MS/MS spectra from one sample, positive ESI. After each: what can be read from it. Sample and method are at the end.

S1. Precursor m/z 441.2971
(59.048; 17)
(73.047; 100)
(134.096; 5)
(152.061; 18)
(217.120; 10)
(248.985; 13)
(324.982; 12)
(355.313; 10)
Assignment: Tentative composition C26H42NaO4+. A better scan would help confirm this. Some main peaks are unassigned, so the spectrum may be mixed. tR 16.8 min.

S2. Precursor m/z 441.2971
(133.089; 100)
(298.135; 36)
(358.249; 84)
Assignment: Tentative composition C26H42NaO4+. A better scan would help confirm this. tR 16.6 min.

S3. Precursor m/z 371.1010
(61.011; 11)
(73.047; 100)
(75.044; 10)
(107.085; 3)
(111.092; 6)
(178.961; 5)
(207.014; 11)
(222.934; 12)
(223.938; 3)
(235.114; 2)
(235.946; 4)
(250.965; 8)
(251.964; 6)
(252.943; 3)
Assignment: Reads as siloxane background ion. Confidence 0.95. tR 16.8 min.

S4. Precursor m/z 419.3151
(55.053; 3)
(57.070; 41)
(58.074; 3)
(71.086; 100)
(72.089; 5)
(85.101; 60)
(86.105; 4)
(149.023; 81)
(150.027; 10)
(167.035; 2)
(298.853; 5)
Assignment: Tentative formulas, best first: C26H43O4+, score 0.76. Top candidate: [M+H]+ of C26H42O4. If C26H43O4+: assigned ions: 149.023 C8H5O3+, 85.101 C6H13+, 71.086 C5H11+, 57.070 C4H9+. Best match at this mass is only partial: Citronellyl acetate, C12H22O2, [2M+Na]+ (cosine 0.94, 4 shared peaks). tR 16.7 min.

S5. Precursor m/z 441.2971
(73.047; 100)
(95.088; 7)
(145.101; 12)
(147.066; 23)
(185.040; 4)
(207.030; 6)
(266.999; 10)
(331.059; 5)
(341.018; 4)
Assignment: Tentative composition C26H42NaO4+. A better scan would help confirm this. Some main peaks are unassigned, so the spectrum may be mixed. tR 16.8 min.

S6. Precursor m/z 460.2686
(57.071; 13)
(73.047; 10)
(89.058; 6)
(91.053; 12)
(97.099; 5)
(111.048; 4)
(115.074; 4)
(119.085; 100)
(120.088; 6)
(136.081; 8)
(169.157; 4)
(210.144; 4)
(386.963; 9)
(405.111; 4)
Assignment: By mass alone: 119.085 C9H11+, 91.053 C7H7+. tR 16.6 min.

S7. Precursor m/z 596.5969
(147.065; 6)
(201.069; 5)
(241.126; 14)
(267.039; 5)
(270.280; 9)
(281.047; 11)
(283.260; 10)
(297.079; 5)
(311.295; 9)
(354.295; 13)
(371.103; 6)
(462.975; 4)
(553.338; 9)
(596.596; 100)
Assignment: Ion formula C38H78NO3+; adduct and structure open. A better scan would help confirm this. tR 16.8 min.

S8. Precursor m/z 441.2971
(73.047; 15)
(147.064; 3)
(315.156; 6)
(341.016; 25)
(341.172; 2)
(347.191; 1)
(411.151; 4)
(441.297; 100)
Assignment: Ion formula C26H42NaO4+; adduct and structure open. Another ion of the same compound would help confirm this. tR 16.8 min.

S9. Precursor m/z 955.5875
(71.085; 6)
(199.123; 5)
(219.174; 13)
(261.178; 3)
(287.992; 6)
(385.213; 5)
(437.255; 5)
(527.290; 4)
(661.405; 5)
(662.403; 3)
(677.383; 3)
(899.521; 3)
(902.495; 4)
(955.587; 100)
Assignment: Mass differences fit C4H8 to 899.521. By mass alone: 71.085 C5H11+. tR 16.6 min.

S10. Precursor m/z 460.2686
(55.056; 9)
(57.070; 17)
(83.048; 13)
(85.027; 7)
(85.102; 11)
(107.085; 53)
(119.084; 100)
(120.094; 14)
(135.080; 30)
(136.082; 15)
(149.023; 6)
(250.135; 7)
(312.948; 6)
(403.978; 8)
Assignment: By mass alone: 107.085 C8H11+, 85.102 C6H13+, 85.027 C4H5O2+, 57.070 C4H9+. tR 16.6 min.

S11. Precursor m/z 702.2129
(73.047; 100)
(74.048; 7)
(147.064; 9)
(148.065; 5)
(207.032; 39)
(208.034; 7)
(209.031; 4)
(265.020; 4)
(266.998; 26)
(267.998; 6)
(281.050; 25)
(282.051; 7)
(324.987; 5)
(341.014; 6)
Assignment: Reads as siloxane background ion. Confidence 0.95. tR 16.8 min.

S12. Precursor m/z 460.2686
(59.032; 13)
(69.034; 26) = C4H5O+
(73.047; 68)
(85.028; 51) = C4H5O2+
(91.053; 28)
(103.039; 21)
(103.053; 41) = C8H7+
(107.086; 18) = C8H11+
(119.084; 91) = C9H11+
(135.079; 100) = C7H9N3+•
(171.118; 8)
(389.978; 8)
(411.396; 22)
(448.267; 23)
Assignment: Tentative composition C27H34N5O2+. Confidence 0.73. tR 16.9 min.

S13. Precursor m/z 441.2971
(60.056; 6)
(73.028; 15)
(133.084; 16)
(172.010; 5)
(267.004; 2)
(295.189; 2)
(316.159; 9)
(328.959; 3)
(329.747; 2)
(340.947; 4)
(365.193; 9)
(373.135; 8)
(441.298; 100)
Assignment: Ion formula C26H42NaO4+; adduct and structure open. Another ion of the same compound would help confirm this. tR 16.6 min.

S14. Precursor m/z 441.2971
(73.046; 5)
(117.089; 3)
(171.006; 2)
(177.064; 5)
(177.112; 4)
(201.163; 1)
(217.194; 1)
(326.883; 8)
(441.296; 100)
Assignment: Tentative composition C26H42NaO4+. A better scan would help confirm this. tR 16.6 min.

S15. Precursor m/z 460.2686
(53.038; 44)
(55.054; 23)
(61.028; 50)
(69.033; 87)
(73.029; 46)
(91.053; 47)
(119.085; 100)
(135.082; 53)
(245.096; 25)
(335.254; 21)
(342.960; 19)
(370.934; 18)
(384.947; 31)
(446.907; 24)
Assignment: By mass alone: 119.085 C9H11+, 73.029 C3H5O2+, 61.028 C2H5O2+, 55.054 C4H7+, 53.038 C4H5+. tR 16.6 min.

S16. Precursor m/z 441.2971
(59.049; 100) = C3H7O+
(71.085; 44) = C5H11+
(95.082; 72)
(120.087; 36)
(189.099; 73)
(233.814; 23)
(326.962; 35)
Assignment: [M+Na]+ of C26H42O4; a weak lead is Diisononyl phthalate, CC(C)CCCCCCOC(=O)c1ccccc1C(=O)OCCCCCCC(C)C or something close to it. Class: Benzene and substituted derivatives. Another ion of the same compound would help confirm this. Confidence 0.54. tR 16.6 min.

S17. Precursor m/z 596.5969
(59.049; 8) = C3H7O+
(71.086; 7) = C5H11+
(88.075; 12) = C4H10NO+
(89.058; 10)
(135.062; 7)
(169.083; 7)
(283.263; 100) = C18H35O2+
(311.293; 21) = C20H39O2+
(312.295; 9)
(312.326; 29) = C20H42NO+
(340.357; 79) = C22H46NO+
(341.361; 40)
(358.367; 21) = C22H48NO2+
(596.594; 10) = C38H78NO3+ precursor
Assignment: Tentative composition C38H78NO3+. Confidence 0.59. tR 16.6 min.

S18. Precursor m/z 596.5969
(55.054; 9) = C4H7+
(57.070; 8) = C4H9+
(73.047; 6)
(81.070; 6) = C6H9+
(88.074; 8)
(102.092; 6) = C5H12NO+
(283.263; 100) = C18H35O2+
(284.266; 18)
(311.290; 10)
(312.324; 37) = C20H42NO+
(340.357; 79) = C22H46NO+
(341.359; 29)
(342.364; 7)
(596.596; 14) = C38H78NO3+ precursor
Assignment: Tentative composition C38H78NO3+. Confidence 0.59. tR 16.7 min.

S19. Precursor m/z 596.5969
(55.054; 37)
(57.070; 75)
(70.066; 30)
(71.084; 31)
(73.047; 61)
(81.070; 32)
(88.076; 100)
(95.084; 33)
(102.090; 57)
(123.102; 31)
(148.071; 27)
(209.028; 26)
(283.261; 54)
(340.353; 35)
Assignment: Tentative composition C38H78NO3+. A better scan would help confirm this. tR 16.8 min.

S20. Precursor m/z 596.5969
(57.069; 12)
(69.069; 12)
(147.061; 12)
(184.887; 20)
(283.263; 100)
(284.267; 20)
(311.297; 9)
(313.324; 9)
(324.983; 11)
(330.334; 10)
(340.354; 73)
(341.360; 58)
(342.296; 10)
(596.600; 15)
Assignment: Ion formula C38H78NO3+; adduct and structure open. A better scan would help confirm this. tR 16.8 min.

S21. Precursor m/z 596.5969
(57.070; 33) = C4H9+
(70.064; 18)
(83.087; 13)
(88.076; 31) = C4H10NO+
(117.090; 12) = C6H13O2+
(283.263; 88) = C18H35O2+
(311.295; 24) = C20H39O2+
(312.299; 12)
(312.325; 49) = C20H42NO+
(340.358; 100) = C22H46NO+
(341.360; 30)
(358.368; 19) = C22H48NO2+
(415.030; 14)
(596.596; 22) = C38H78NO3+ precursor
Assignment: Tentative composition C38H78NO3+. Confidence 0.59. tR 16.7 min.

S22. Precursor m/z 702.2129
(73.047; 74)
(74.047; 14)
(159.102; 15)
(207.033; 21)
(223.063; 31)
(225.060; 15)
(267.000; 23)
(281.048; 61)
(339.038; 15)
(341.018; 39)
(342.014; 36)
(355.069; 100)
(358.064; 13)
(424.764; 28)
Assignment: By mass alone: 159.102 C8H15O3+. tR 16.9 min.

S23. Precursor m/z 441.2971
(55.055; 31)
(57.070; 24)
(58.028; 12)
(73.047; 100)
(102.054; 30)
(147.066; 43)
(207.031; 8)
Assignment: Tentative composition C26H42NaO4+. A better scan would help confirm this. Some main peaks are unassigned, so the spectrum may be mixed. tR 16.7 min.

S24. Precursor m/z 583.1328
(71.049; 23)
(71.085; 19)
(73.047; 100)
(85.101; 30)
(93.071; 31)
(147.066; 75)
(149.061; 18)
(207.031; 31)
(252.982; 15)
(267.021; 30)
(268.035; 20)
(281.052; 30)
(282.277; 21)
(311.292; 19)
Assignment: By mass alone: 85.101 C6H13+, 71.085 C5H11+. tR 16.7 min.

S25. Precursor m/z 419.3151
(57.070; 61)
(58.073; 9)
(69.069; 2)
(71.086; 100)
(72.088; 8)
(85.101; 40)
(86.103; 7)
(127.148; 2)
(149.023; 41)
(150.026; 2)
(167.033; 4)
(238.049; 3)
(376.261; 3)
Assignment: Tentative formulas, best first: C26H43O4+, score 0.76. If C26H43O4+: assigned ions: 167.033 C8H7O4+, 149.023 C8H5O3+, 85.101 C6H13+, 71.086 C5H11+, 57.070 C4H9+. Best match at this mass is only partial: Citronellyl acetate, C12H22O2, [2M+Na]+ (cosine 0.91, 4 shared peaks). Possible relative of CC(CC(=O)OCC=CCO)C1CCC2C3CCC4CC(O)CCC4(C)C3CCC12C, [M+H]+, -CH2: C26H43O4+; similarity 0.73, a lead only. tR 16.6 min.

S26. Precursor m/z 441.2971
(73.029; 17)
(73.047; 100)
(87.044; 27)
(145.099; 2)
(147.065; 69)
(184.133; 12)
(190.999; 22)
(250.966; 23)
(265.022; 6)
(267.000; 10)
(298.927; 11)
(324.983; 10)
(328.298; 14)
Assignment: Tentative composition C26H42NaO4+. A better scan would help confirm this. Some main peaks are unassigned, so the spectrum may be mixed. tR 16.7 min.

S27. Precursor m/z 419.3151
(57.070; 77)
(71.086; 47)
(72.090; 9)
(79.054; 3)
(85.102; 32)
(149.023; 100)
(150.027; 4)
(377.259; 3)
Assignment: Tentative formulas, best first: C26H43O4+, score 0.84. If C26H43O4+: peaks explained: 149.023 C8H5O3+, 85.102 C6H13+, 71.086 C5H11+, 57.070 C4H9+. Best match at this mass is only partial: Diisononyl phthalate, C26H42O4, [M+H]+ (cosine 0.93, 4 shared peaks). tR 16.7 min.

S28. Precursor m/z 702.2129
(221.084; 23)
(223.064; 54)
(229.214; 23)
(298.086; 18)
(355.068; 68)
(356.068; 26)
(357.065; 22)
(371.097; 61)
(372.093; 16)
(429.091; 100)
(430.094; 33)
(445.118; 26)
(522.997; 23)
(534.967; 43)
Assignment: Reads as siloxane background ion. Confidence 0.95. tR 16.9 min.

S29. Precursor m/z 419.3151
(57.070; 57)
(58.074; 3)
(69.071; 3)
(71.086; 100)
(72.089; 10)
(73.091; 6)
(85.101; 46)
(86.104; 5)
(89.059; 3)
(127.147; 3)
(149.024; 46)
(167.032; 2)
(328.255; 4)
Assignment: Tentative formulas, best first: C26H43O4+, score 0.84. Top candidate: [M+H]+ of C26H42O4. If C26H43O4+: main product ions: 149.024 C8H5O3+, 85.101 C6H13+, 71.086 C5H11+, 57.070 C4H9+. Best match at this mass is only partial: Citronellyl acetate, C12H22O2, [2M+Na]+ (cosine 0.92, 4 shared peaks). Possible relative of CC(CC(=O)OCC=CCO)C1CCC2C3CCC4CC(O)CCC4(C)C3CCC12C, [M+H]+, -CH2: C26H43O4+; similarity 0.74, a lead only. tR 16.7 min.

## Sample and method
MS platform: 6545 Q-TOF LC/MS
Study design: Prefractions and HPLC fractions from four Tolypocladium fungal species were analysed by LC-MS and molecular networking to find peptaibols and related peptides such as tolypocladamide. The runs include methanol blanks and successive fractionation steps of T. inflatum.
Run type: blank
Study: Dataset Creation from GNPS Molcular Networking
